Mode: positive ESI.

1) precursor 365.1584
365.157=1000 <precursor>,
129.055=179 <C6H9O3+>,
101.060=133 <C5H9O2+>,
135.081=109 <C9H11O+>,
163.076=103 <C10H11O2+>,
119.086=96 <C9H11+>,
151.076=85 <C9H11O2+>,
347.185=82,
333.135=81,
287.128=78 <C17H19O4+ (loss of H7NaO3)>,
145.102=76 <C11H13+>,
137.060=75 <C8H9O2+>,
105.070=70 <C8H9+>,
171.117=70 <C13H15+ (loss of C4H11NaO7)>
Call: Ion formula probably C17H26NaO7+. A better scan would help confirm this. Observed at 405 s.

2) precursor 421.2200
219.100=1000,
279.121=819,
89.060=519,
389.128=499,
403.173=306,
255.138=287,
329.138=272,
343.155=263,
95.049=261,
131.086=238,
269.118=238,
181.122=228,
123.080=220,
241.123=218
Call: By mass alone: 131.086 C10H11+, 95.049 C6H7O+, 89.060 C4H9O2+. Possible markers: 89.060 (polyethylene glycol unit). Formula: undetermined. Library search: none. Observed at 417 s.

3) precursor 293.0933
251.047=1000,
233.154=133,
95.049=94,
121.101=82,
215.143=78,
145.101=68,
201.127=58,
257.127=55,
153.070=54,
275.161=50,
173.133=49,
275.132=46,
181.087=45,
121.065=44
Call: Mass differences fit C3H6 to 251.047. By mass alone: 145.101 C11H13+, 121.101 C9H13+, 95.049 C6H7O+. Formula: undetermined. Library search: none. Observed at 422 s.

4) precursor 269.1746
163.076=1000,
219.138=945 <C14H19O2+ (loss of CH6O2)>,
129.055=925 <C6H9O3+ (loss of C9H16O)>,
237.149=647 <C14H21O3+ (loss of CH4O)>,
153.091=319 <C9H13O2+ (loss of C6H12O2)>,
139.075=254 <C8H11O2+ (loss of C7H14O2)>,
181.086=210 <C10H13O3+ (loss of C5H12O)>,
101.060=204 <C5H9O2+ (loss of C10H16O2)>,
193.122=192 <C12H17O2+ (loss of C3H8O2)>,
191.143=179 <C13H19O+ (loss of C2H6O3)>,
107.086=175 <C8H11+ (loss of C7H14O4)>,
149.096=163 <C10H13O+ (loss of C5H12O3)>,
95.086=160 <C7H11+ (loss of C8H14O4)>,
145.101=154 <C11H13+ (loss of C4H12O4)>
Call: Composition C15H25O4+; not identified further. Observed at 423 s.

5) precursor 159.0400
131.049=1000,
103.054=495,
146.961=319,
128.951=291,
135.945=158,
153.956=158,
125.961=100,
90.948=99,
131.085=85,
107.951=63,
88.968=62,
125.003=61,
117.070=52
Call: By mass alone: 103.054 C8H7+. Formula: undetermined. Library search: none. Observed at 440 s.

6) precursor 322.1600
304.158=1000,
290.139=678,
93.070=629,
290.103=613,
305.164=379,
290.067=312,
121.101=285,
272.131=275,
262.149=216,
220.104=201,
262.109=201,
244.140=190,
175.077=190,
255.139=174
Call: By mass alone: 121.101 C9H13+, 93.070 C7H9+. Formula: undetermined. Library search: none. Observed at 441 s.

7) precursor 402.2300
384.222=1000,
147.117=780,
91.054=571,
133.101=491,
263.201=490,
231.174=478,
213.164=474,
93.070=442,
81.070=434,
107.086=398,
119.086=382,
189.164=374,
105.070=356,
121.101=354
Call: Candidate ion formulas, none certain: C20H36NO5S+ 0.69. Top candidate: [M+H]+ of C20H35NO5S. Assuming C20H36NO5S+: assigned ions: 384.222 C20H34NO4S+, 263.201 C17H27O2+, 231.174 C16H23O+, 213.164 C16H21+, 189.164 C14H21+, 147.117 C11H15+, 133.101 C10H13+, 121.101 C9H13+, 119.086 C9H11+, 107.086 C8H11+, 105.070 C8H9+, 93.070 C7H9+, 91.054 C7H7+, 81.070 C6H9+. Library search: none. Observed at 457 s.

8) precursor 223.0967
191.070=1000 <C11H11O3+ (loss of CH4O)>,
147.044=474 <C9H7O2+ (loss of C3H8O2)>,
163.075=409 <C10H11O2+ (loss of C2H4O2)>,
121.028=253 <C7H5O2+ (loss of C5H10O2)>,
163.112=48,
149.060=46 <C9H9O2+ (loss of C3H6O2)>,
117.070=46 <C9H9+ (loss of C3H6O4)>
Call: Likely formula C12H14O4 ([M+H]+, ion C12H15O4+). Observed at 457 s.

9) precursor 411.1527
411.152=1000 <precursor>,
159.065=168 <C7H11O4+>,
306.083=160 <C12H15N2NaO6+•>,
133.102=125 <C10H13+>,
241.122=120 <C16H17O2+ (loss of C4H7N2NaO4)>,
379.178=90,
107.085=74 <C8H11+>,
361.163=73,
93.070=69 <C7H9+>,
227.108=67 <C15H15O2+ (loss of C5H9N2NaO4)>,
215.106=64,
315.160=63 <C19H23O4+ (loss of CHN2NaO2)>,
301.108=62 <C17H17O5+ (loss of C3H7N2NaO)>,
305.138=61 <C17H21O5+ (loss of C3H3N2NaO)>
Call: Likely formula C20H24N2O6 ([M+Na]+, ion C20H24N2NaO6+). Another ion of the same compound would help confirm this. Observed at 462 s.

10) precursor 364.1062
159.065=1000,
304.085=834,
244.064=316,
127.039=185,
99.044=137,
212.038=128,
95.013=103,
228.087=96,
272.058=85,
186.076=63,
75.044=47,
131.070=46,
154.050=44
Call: Mass differences fit C2H4O2 to 304.085. Candidate ion formulas, none certain: C16H19N3O5P+ 0.70; C17H19ClN3O4+ 0.28. Top candidate: [M+H]+ of C16H18N3O5P. Assuming C16H19N3O5P+: peaks explained: 304.085 C14H15N3O3P+, 99.044 C5H7O2+, 95.013 C5H3O2+, 75.044 C3H7O2+. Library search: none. Observed at 463 s.

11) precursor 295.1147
295.115=1000 <precursor>,
207.136=215 <C11H20NaO2+ (loss of C2O4)>,
123.081=174 <C8H11O+ (loss of C5H9NaO5)>,
81.070=169 <C6H9+>,
235.132=147,
151.076=136 <C9H11O2+ (loss of C4H9NaO4)>,
217.123=130,
133.101=129 <C10H13+ (loss of C3H7NaO6)>,
277.140=128,
119.086=124 <C9H11+ (loss of C4H9NaO6)>,
95.086=122 <C7H11+>,
203.107=122 <C13H15O2+ (loss of H5NaO4)>,
131.085=119 <C10H11+ (loss of C3H9NaO6)>,
93.070=119 <C7H9+>
Call: Ion formula probably C13H20NaO6+. Another ion of the same compound would help confirm this. Observed at 465 s.

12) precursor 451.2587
188.070=1000 <C11H10NO2+>,
145.101=862 <C11H13+>,
91.054=800 <C7H7+>,
81.070=764 <C6H9+>,
119.086=684 <C9H11+>,
105.070=671 <C8H9+>,
133.101=587 <C10H13+>,
205.098=542 <C11H13N2O2+>,
131.085=497 <C10H11+>,
93.070=481 <C7H9+>,
79.055=405 <C6H7+>,
107.086=396 <C8H11+>,
247.169=377 <C16H23O2+>,
187.148=329 <C14H19+>
Call: Ion formula probably C27H35N2O4+. Observed at 472 s.

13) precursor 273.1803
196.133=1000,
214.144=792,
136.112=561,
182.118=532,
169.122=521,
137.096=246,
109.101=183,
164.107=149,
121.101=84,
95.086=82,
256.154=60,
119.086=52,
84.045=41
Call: Mass differences fit C3H9NO2 to 182.118. Candidate ion formulas, none certain: C13H25N2O4+ 0.89. Top candidate: [M+H]+ of C13H24N2O4. Assuming C13H25N2O4+: assigned ions: 256.154 C13H22NO4+, 214.144 C11H20NO3+, 196.133 C11H18NO2+, 182.118 C10H16NO2+, 169.122 C10H17O2+, 164.107 C10H14NO+, 137.096 C9H13O+, 136.112 C9H14N+, 121.101 C9H13+, 119.086 C9H11+, 109.101 C8H13+, 95.086 C7H11+, 84.045 C4H6NO+. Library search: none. Observed at 475 s.

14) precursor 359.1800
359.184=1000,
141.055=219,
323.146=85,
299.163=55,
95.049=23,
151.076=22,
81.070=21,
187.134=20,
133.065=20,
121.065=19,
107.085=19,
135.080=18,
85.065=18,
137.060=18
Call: By mass alone: 141.055 C7H9O3+, 137.060 C8H9O2+, 121.065 C8H9O+, 107.085 C8H11+, 95.049 C6H7O+, 85.065 C5H9O+, 81.070 C6H9+. Formula: undetermined. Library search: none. Observed at 480 s.

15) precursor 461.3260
461.325=1000 <precursor>,
251.180=524 <C19H23+>,
325.217=505,
269.189=373 <C19H25O+ (loss of C9H20O4)>,
343.228=331 <C22H31O3+ (loss of C6H14O2)>,
407.298=274,
137.097=270 <C9H13O+>,
157.101=252 <C12H13+>,
81.070=245 <C6H9+>,
279.211=231,
159.117=211 <C12H15+>,
425.304=208 <C28H41O3+ (loss of 2 H2O)>,
175.112=187 <C12H15O+>,
109.065=172 <C7H9O+>
Call: Ion formula probably C28H45O5+. Observed at 480 s.

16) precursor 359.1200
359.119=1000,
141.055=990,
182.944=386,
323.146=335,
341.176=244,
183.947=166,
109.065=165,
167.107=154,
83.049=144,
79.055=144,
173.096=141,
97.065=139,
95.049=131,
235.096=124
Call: By mass alone: 141.055 C7H9O3+, 109.065 C7H9O+, 97.065 C6H9O+, 95.049 C6H7O+, 83.049 C5H7O+, 79.055 C6H7+. Formula: undetermined. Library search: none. Observed at 482 s.

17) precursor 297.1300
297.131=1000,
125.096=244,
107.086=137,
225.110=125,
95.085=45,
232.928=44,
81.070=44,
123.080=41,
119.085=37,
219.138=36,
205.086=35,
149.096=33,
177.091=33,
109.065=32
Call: By mass alone: 125.096 C8H13O+, 119.085 C9H11+, 109.065 C7H9O+, 107.086 C8H11+, 95.085 C7H11+, 81.070 C6H9+. Formula: undetermined. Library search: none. Observed at 483 s.

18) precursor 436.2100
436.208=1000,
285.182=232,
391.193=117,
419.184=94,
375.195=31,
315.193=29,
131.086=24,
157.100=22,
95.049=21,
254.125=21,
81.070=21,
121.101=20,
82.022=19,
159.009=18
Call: Mass differences fit NH3 to 419.184. By mass alone: 131.086 C10H11+, 121.101 C9H13+, 95.049 C6H7O+, 81.070 C6H9+. Formula: undetermined. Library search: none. Observed at 484 s.

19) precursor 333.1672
333.167=1000 <precursor>,
315.195=57,
107.086=41 <C8H11+>,
315.159=39,
199.111=39 <C14H15O+ (loss of C3H11NaO4)>,
213.128=38 <C15H17O+ (loss of C2H9NaO4)>,
291.078=36,
151.075=36 <C9H11O2+ (loss of C8H15NaO3)>,
93.070=35 <C7H9+>,
121.101=35 <C9H13+>,
189.128=34 <C13H17O+ (loss of C4H9NaO4)>,
287.200=34,
133.102=34 <C10H13+>,
81.070=33 <C6H9+>
Call: Ion formula probably C17H26NaO5+. Observed at 486 s.

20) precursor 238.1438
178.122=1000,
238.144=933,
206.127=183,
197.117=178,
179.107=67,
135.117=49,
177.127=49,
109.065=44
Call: Composition C13H20NO3+; not identified further. A better scan would help confirm this. Observed at 488 s.

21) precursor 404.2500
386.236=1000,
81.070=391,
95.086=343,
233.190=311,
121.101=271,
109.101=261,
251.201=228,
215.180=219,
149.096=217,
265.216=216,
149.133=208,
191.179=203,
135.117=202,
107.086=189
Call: By mass alone: 149.133 C11H17+, 149.096 C10H13O+, 135.117 C10H15+, 121.101 C9H13+, 109.101 C8H13+, 107.086 C8H11+, 95.086 C7H11+, 81.070 C6H9+. Formula: undetermined. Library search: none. Observed at 489 s.

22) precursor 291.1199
291.120=1000 <precursor>,
273.185=76,
151.075=73 <C9H11O2+ (loss of C5H9NaO3)>,
179.107=66 <C11H15O2+ (loss of C3H5NaO3)>,
107.086=65 <C8H11+ (loss of C6H9NaO5)>,
123.044=64 <C7H7O2+ (loss of C7H13NaO3)>,
207.138=58 <C13H19O2+ (loss of CHNaO3)>,
189.127=44 <C13H17O+ (loss of CH3NaO4)>,
217.122=40 <C14H17O2+ (loss of H3NaO3)>,
263.165=39,
171.117=39 <C13H15+ (loss of CH5NaO5)>,
119.086=39 <C9H11+ (loss of C5H9NaO5)>,
95.049=38 <C6H7O+ (loss of C8H13NaO4)>,
215.143=37
Call: Ion formula probably C14H20NaO5+. Observed at 491 s.

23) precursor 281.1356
281.136=1000 <precursor>,
189.128=109 <C13H17O+ (loss of H5NaO4)>,
249.150=55,
161.096=53 <C11H13O+ (loss of C2H9NaO4)>,
203.143=49,
207.138=45 <C13H19O2+ (loss of H3NaO3)>,
133.101=40 <C10H13+ (loss of C3H9NaO5)>,
189.091=37 <C12H13O2+ (loss of CH9NaO3)>,
221.118=36 <C13H17O3+ (loss of H5NaO2)>,
175.112=34 <C12H15O+ (loss of CH7NaO4)>,
121.101=33 <C9H13+ (loss of C4H9NaO5)>,
151.076=33 <C9H11O2+ (loss of C4H11NaO3)>,
203.107=32 <C13H15O2+ (loss of H7NaO3)>,
165.055=32
Call: Ion formula probably C13H22NaO5+. Another ion of the same compound would help confirm this. Observed at 492 s.

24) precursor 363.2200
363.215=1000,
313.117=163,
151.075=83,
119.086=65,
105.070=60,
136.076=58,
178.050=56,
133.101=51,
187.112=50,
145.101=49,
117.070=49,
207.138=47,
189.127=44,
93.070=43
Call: By mass alone: 145.101 C11H13+, 136.076 C8H10NO+, 133.101 C10H13+, 119.086 C9H11+, 117.070 C9H9+, 105.070 C8H9+, 93.070 C7H9+. Possible markers: 136.076 (tyrosine immonium). Formula: undetermined. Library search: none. Observed at 493 s.

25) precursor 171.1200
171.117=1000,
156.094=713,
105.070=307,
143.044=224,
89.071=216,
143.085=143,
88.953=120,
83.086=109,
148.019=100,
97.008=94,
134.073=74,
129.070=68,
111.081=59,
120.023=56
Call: By mass alone: 89.071 C3H9N2O+, 83.086 C6H11+. Formula: undetermined. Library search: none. Observed at 495 s.

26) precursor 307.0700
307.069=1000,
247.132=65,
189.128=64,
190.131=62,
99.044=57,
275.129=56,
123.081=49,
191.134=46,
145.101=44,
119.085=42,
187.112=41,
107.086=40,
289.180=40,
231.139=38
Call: Composition C15H12N2NaO4+; not identified further. Another ion of the same compound would help confirm this. Observed at 497 s.

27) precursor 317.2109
317.212=1000 <precursor>,
285.123=557,
299.200=477 <C20H27O2+ (loss of H2O)>,
173.133=300 <C13H17+ (loss of C7H12O3)>,
131.086=282 <C10H11+ (loss of C10H18O3)>,
95.049=269 <C6H7O+>,
145.101=231 <C11H13+ (loss of C9H16O3)>,
119.086=227 <C9H11+ (loss of C11H18O3)>,
235.133=211 <C14H19O3+ (loss of C6H10)>,
83.049=208 <C5H7O+>,
95.086=203 <C7H11+>,
109.065=185 <C7H9O+>,
107.086=185 <C8H11+>,
193.122=183 <C12H17O2+ (loss of C8H12O)>
Call: Composition C20H29O3+; not identified further. Observed at 504 s.

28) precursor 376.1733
376.174=1000 <precursor>,
316.152=106 <C16H23NNaO4+ (loss of C2H4O2)>,
95.086=6 <C7H11+>,
267.125=5,
93.070=5 <C7H9+>
Call: Ion formula probably C18H27NNaO6+. Observed at 508 s.

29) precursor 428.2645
165.091=1000 <C10H13O2+>,
197.117=576 <C11H17O3+>,
83.049=300 <C5H7O+>,
95.049=254 <C6H7O+>,
109.065=235 <C7H9O+>,
95.086=212 <C7H11+>,
157.086=203 <C8H13O3+>,
123.081=161 <C8H11O+>,
125.060=150 <C7H9O2+>,
134.027=145,
107.085=133 <C8H11+>,
221.118=126 <C13H17O3+>,
137.096=119 <C9H13O+>,
392.247=117
Call: Likely formula C22H37NO7 ([M+H]+, ion C22H38NO7+). Observed at 510 s.

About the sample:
Species: Pseudo-nitzschia delicatissima
Instrument: Q-Exactive
Extract: unfiltered
Material: culture dissolved organic matter
Title: Pseudonitzschia Metabolomes
Tags: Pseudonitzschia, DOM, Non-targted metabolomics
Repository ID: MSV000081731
